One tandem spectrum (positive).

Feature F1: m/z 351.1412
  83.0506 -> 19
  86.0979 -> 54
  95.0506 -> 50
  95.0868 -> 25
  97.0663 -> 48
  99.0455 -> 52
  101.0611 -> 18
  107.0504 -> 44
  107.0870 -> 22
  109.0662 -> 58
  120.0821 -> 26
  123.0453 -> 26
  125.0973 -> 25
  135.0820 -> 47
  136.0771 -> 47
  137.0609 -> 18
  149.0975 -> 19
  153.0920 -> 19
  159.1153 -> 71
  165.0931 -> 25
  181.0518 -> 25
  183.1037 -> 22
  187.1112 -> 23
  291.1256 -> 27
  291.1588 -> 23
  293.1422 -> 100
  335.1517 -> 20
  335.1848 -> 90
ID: Low-mass fragments fit 153.0920 C9H13O2+. Observed at 2.2 min.

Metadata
Listed for the study as a whole: Homo sapiens, environmental samples
Acquired on: Orbitrap (Q-Exactive)
Preparation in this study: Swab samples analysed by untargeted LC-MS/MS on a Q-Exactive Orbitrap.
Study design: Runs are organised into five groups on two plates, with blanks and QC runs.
Material: swab
